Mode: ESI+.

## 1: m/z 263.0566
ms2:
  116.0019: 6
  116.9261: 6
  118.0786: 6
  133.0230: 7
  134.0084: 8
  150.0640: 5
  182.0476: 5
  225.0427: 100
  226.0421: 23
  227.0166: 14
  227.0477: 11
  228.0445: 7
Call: Likely siloxane background ion. A better scan would help confirm this. Observed at 278 s.

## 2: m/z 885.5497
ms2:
  124.0776: 5
  136.0056: 5
  149.0436: 7  # C5H9O5+
  151.1165: 5
  193.0875: 5
  235.1065: 5  # C12H15N2O3+
  285.2766: 5
  299.0694: 5
  310.0829: 6  # C16H12N3O4+
  396.1067: 5
  465.3355: 5  # C31H45O3+
  493.0190: 5
  547.2307: 90  # C33H31N4O4+
  548.2453: 14  # C35H34NO5+
  549.2348: 7
  549.3264: 5  # C40H41N2+
  606.2386: 11
  607.2560: 100  # C35H35N4O6+
  608.2490: 53
  609.2609: 14
  623.2577: 7
  885.5516: 41  # C55H73N4O6+ (precursor)
Call: Likely formula C55H72N4O6 ([M+H]+, ion C55H73N4O6+). Observed at 484 s.
Candidates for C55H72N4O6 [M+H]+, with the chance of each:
C=CC1=C(C)C2=NC1=CC1=NC(=C(CC)C1=CO)C=c1[nH]c3c(c1C)C(=O)C(C(=O)OC)C=3C1=NC(=C2)C(C)C1CCC(=O)OCC=C(C)CCCC(C)CCCC(C)CCCC(C)C, p=0.30
C=CC1=C(C)C2=NC1=CC1=NC(=CC3=NC4=C(C5=NC(=C2)C(C)C5CCC(=O)OCC=C(C)CCCC(C)CCCC(C)CCCC(C)C)C(O)(C(=O)OC)C(=O)C4=C3C)C(CC)=C1C, p=0.07
C=CC1=C2C=C3N=C(C=c4[nH]c5c(c4C)C(=O)C(C(=O)OC)C=5C4=NC(=CC(=N2)C1=CO)C(C)C4CCC(=O)OCC=C(C)CCCC(C)CCCC(C)CCCC(C)C)C(CC)=C3C, p=0.04
something else, p=0.59

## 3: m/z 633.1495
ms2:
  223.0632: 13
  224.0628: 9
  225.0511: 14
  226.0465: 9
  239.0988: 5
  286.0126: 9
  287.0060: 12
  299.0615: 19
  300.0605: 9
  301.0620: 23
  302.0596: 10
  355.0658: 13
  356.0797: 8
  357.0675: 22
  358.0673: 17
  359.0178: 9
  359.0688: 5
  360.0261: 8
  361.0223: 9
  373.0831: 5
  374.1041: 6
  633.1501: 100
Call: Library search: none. No formula scored well. Observed at 498 s.

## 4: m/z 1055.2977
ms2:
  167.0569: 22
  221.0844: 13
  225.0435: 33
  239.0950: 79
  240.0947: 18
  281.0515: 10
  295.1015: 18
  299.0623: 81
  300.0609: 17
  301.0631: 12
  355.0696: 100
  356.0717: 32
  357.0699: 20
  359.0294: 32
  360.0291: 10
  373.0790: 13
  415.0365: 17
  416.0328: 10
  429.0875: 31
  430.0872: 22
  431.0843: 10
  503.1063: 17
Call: Likely siloxane background ion. Observed at 513 s.

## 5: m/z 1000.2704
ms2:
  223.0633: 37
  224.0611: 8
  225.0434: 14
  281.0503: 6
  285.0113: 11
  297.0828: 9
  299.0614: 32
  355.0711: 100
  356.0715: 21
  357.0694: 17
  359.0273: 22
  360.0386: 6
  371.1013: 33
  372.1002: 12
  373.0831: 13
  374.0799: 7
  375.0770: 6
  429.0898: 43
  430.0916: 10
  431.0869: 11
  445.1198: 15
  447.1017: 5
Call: Likely siloxane background ion. Observed at 574 s.

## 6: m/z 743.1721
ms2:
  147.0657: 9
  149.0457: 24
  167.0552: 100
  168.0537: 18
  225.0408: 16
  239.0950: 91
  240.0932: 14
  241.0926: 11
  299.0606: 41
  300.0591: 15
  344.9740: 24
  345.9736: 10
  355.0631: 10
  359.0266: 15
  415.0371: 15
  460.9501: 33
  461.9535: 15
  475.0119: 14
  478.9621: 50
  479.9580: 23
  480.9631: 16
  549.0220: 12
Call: Likely siloxane background ion. Observed at 604 s.

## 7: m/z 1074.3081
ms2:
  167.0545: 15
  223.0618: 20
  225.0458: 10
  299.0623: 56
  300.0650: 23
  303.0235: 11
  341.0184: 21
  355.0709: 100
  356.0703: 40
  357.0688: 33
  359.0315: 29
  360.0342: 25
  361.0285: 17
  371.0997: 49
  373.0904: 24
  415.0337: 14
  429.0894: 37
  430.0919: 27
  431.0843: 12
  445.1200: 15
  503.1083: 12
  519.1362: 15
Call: Likely siloxane background ion. Observed at 675 s.

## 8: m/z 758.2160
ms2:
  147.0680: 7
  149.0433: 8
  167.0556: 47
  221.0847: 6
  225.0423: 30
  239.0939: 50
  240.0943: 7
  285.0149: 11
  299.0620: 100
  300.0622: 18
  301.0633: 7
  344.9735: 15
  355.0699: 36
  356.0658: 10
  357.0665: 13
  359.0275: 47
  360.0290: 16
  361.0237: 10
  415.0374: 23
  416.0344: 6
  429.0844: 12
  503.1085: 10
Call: Likely siloxane background ion. Observed at 696 s.

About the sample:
Instrument: maXis
Run details: run type: blank; method: C18 reversed phase LC, maXis Q-TOF, ESI positive
Data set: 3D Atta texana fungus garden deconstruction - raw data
Tags: Atta texana, Fungus-growing Atta texana
Repository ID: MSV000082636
